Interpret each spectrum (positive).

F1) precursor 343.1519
328.0893; 54
327.0802; 184
327.0417; 51
251.0488; 50
164.0782; 76
163.0723; 497
153.0754; 81 [C5H13O5+]
145.1058; 86
106.0385; 107
105.0328; 1000 [C7H5O+]
Interpretation: [M+H]+ of C20H22O5; probably Di(propylene glycol) dibenzoate, CC(COCC(C)OC(=O)c1ccccc1)OC(=O)c1ccccc1 or a near isomer. Likely class: Benzene and substituted derivatives. Estimated probability 0.73. Retention 8 s.
Chance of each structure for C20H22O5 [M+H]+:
- 0.44 Di(propylene glycol) dibenzoate, CC(COCC(C)OC(=O)c1ccccc1)OC(=O)c1ccccc1
- 0.11 3-(2-benzoyloxypropoxy)propyl benzoate, CC(COCCCOC(=O)c1ccccc1)OC(=O)c1ccccc1
- 0.10 2-(2-benzoyloxypropoxy)propyl benzoate, CC(COC(=O)c1ccccc1)OCC(C)OC(=O)c1ccccc1
- 0.35 none of these

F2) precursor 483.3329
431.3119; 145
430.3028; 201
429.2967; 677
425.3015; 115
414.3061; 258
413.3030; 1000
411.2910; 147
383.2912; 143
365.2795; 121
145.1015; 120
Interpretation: Ion formula probably C27H47O7+. Retention 312 s.

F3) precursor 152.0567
152.0568; 427 [C5H6N5O+ precursor]
150.0793; 115
136.0340; 89
136.0131; 143
135.0290; 1000 [C5H3N4O+ (NH3 lost)]
134.0468; 150 [C5H4N5+ (H2O lost)]
128.0461; 269
110.0350; 875 [C4H4N3O+ (CH2N2 lost)]
109.0491; 92 [C4H5N4+ (HNCO lost)]
107.0375; 108
Interpretation: Ion formula C5H6N5O+; adduct and structure open. Likely class: Imidazopyrimidines. This scan alone may not settle the call. Estimated probability 0.97. Retention 21 s.

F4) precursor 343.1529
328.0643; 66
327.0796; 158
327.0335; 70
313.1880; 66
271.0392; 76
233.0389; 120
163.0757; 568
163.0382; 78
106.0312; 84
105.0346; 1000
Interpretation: Ion formula C20H23O5+; adduct and structure open. Retention 80 s.

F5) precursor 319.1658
195.0843; 121
194.0814; 1000 [C10H12NO3+]
176.0677; 185
167.0903; 79
166.0867; 693 [C9H12NO2+]
150.0849; 66
149.0787; 144
148.0746; 984 [C9H10NO+]
134.0585; 222 [C8H8NO+]
106.0653; 105 [C7H8N+]
Interpretation: Likely formula C17H22N2O4 ([M+H]+, ion C17H23N2O4+). Estimated probability 0.86. Retention 220 s.

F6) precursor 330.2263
330.2283; 247 [C17H32NO5+ precursor]
252.0484; 74
166.0823; 126
149.0598; 231 [C9H9O2+]
144.1075; 110
139.0252; 72
127.1148; 355
110.1042; 164
109.1011; 1000 [C8H13+]
105.0329; 162 [C7H5O+]
Interpretation: Ion formula probably C17H32NO5+. Estimated probability 0.57. Retention 231 s.

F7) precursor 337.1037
253.0528; 97
239.0361; 287
213.0234; 114
164.0717; 152
160.0853; 358
159.0789; 1000 [C11H11O+]
149.0245; 187
145.0631; 212
133.0612; 206 [C7H10NaO+]
109.0978; 145
Interpretation: Ion formula probably C18H18NaO5+. Estimated probability 0.56. Retention 211 s.

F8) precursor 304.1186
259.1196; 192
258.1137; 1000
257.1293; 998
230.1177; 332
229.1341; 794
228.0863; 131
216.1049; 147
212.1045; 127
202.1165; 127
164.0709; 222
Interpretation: Ion formula probably C16H18NO5+. This ion alone may not settle the call. Retention 210 s.

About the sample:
Source given for the study: animalia
Acquired on: maXis
Preparation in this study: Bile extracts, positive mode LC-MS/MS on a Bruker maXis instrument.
Method: positive mode LC-MS/MS, maXis
Material: bile
Study: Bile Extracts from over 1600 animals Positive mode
Tags: Bile Acids, Animals, Bile Salts
Repository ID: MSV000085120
